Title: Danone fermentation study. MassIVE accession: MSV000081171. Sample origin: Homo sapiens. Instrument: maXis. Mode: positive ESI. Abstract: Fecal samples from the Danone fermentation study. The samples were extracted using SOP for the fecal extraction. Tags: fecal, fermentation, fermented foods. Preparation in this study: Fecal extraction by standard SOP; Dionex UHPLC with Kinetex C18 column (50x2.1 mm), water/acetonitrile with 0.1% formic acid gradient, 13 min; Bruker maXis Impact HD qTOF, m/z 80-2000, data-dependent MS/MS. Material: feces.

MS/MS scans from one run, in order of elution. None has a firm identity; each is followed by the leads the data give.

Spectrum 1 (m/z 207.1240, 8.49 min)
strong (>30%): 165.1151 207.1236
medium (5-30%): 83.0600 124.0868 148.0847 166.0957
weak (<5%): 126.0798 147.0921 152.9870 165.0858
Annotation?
Composition C10H15N4O+; not identified further.

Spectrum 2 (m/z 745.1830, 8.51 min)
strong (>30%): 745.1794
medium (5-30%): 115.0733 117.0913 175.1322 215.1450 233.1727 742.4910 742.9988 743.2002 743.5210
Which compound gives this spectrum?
By mass alone: 117.0913 C6H13O2+.

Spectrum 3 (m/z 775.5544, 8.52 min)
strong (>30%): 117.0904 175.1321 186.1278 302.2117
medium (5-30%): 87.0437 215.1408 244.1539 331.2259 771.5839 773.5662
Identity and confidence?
By mass alone: 117.0904 C6H13O2+, 87.0437 C4H7O2+.

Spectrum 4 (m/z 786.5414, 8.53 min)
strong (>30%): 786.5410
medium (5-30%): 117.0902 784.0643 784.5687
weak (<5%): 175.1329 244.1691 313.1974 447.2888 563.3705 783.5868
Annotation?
Ion formula probably C46H77NO7P+. A better scan would help confirm this.

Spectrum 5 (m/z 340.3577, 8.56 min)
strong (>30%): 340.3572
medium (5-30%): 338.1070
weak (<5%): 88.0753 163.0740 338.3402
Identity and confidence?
Ion formula probably C22H46NO+.

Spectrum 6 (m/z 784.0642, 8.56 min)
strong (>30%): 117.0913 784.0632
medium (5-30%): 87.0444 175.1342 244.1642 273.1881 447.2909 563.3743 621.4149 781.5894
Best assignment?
By mass alone: 117.0913 C6H13O2+, 87.0444 C4H7O2+.

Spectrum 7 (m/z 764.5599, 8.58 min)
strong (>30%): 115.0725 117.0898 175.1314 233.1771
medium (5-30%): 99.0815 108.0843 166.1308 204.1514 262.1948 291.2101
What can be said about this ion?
Ion formula probably C44H79NO7P+. A better scan would help confirm this.

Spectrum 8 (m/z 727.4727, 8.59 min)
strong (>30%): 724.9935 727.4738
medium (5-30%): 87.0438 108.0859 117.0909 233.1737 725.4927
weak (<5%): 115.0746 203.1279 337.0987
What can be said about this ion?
By mass alone: 117.0909 C6H13O2+, 87.0438 C4H7O2+.
